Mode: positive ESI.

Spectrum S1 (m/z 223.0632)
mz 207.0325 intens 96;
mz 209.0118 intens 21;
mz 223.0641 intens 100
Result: Reads as siloxane background ion. It comes off at 10.2 min.

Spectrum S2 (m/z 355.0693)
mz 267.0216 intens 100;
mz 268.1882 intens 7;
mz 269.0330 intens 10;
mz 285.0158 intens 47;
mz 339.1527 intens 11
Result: Reads as siloxane background ion. A better scan would help confirm this. It comes off at 10.3 min.

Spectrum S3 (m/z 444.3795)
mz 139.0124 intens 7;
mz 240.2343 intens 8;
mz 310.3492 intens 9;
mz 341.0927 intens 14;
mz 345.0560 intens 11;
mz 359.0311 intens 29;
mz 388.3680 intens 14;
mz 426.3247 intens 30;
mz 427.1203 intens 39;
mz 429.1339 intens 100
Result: Reads as siloxane background ion. A better scan would help confirm this. It comes off at 10.3 min.

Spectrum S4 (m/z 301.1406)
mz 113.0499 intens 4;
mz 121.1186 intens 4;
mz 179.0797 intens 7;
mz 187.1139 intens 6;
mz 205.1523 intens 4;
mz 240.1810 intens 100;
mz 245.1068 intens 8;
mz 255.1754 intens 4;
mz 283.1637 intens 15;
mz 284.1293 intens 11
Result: Ion formula C16H22NaO4+; adduct and structure open. This ion alone may not settle the call. Some main peaks are unassigned, so the spectrum may be mixed. It comes off at 10.3 min.

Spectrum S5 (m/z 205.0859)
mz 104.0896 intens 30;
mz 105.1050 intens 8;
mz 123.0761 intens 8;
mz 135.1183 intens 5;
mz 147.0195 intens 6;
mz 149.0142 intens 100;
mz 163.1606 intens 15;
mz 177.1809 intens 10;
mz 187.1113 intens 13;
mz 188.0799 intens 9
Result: Tentative composition C12H13O3+. A better scan would help confirm this. Some main peaks are unassigned, so the spectrum may be mixed. It comes off at 10.3 min.

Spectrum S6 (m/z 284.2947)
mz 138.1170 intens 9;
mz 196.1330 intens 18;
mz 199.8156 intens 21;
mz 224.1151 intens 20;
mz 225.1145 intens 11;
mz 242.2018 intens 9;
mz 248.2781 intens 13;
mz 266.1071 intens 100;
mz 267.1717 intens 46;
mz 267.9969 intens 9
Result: Tentative composition C18H38NO+. Some main peaks are unassigned, so the spectrum may be mixed. It comes off at 10.4 min.

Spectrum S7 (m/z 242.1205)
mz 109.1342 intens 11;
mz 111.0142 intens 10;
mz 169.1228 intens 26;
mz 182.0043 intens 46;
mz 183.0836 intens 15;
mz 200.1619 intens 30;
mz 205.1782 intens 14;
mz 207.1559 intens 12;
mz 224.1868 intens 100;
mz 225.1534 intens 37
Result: Tentative composition C12H20NO2S+. A better scan would help confirm this. Some main peaks are unassigned, so the spectrum may be mixed. It comes off at 10.5 min.

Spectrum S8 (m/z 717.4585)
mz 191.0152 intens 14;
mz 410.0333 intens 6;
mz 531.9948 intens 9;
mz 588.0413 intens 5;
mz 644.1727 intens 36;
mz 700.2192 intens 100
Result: Tentative composition C42H61N4O6+. A better scan would help confirm this. Some main peaks are unassigned, so the spectrum may be mixed. It comes off at 10.5 min.

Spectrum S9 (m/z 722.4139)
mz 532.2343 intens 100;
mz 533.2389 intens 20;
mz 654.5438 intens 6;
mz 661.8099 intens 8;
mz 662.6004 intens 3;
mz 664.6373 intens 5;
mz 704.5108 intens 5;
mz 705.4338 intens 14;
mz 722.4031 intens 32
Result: [M+Na]+ of C42H57N3O6; best candidate, uncertain: Antioxidant TH-1790, Cc1cc(C(C)(C)C)c(O)c(C)c1Cn1c(=O)n(Cc2c(C)cc(C(C)(C)C)c(O)c2C)c(=O)n(Cc2c(C)cc(C(C)(C)C)c(O)c2C)c1=O. Likely class: Benzene and substituted derivatives. A better scan would help confirm this. It comes off at 10.5 min.
Possible structures for C42H57N3O6 [M+Na]+ (probability): 0.52 Antioxidant TH-1790, Cc1cc(C(C)(C)C)c(O)c(C)c1Cn1c(=O)n(Cc2c(C)cc(C(C)(C)C)c(O)c2C)c(=O)n(Cc2c(C)cc(C(C)(C)C)c(O)c2C)c1=O; 0.03 CCc1cc(Cn2c(=O)n(Cc3cc(CC)c(O)c(C(C)(C)C)c3)c(=O)n(Cc3cc(CC)c(O)c(C(C)(C)C)c3)c2=O)cc(C(C)(C)C)c1O; 0.03 CC(C)c1cc(Cn2c(=O)n(Cc3cc(C(C)C)c(O)c(C(C)C)c3)c(=O)n(Cc3cc(C(C)C)c(O)c(C(C)C)c3)c2=O)cc(C(C)C)c1O; 0.42 none of these

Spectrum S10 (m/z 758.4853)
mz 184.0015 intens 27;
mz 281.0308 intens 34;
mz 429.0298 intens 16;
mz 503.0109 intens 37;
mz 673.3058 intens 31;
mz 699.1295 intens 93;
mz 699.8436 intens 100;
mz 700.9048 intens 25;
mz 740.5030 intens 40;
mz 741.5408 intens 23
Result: Tentative composition C44H64N5O6+. This ion alone may not settle the call. Some main peaks are unassigned, so the spectrum may be mixed. It comes off at 10.5 min.

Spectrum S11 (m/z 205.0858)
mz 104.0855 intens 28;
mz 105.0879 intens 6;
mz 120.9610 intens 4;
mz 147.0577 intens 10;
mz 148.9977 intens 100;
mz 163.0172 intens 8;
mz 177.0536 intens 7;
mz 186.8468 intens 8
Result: Tentative composition C12H13O3+. A better scan would help confirm this. Some main peaks are unassigned, so the spectrum may be mixed. It comes off at 10.7 min.

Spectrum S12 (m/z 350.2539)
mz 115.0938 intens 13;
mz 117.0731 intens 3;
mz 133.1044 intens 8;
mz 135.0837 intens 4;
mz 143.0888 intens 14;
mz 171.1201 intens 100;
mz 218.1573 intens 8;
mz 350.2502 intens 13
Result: Ranked ion formulas (unconfirmed): C18H40NOS2+ 0.09. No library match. It comes off at 10.9 min.

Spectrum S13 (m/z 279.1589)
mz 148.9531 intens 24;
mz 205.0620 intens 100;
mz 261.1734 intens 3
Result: Ion formula C16H23O4+; adduct and structure open. A better scan would help confirm this. Some main peaks are unassigned, so the spectrum may be mixed. It comes off at 11.0 min.

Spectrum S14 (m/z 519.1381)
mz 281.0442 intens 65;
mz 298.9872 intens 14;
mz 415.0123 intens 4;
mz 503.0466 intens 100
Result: Reads as siloxane background ion. A better scan would help confirm this. It comes off at 11.0 min.

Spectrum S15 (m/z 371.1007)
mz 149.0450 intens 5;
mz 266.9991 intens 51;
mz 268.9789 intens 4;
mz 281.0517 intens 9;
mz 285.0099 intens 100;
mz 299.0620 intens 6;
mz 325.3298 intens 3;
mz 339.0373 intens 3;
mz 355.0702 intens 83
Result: Reads as siloxane background ion. A better scan would help confirm this. It comes off at 11.0 min.

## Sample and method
Species: Homo sapiens
Instrument: LTQ Velos ETD
Clinical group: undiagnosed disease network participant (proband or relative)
Material: blood plasma
Method: LC-MS/MS lipidomics positive mode
Study: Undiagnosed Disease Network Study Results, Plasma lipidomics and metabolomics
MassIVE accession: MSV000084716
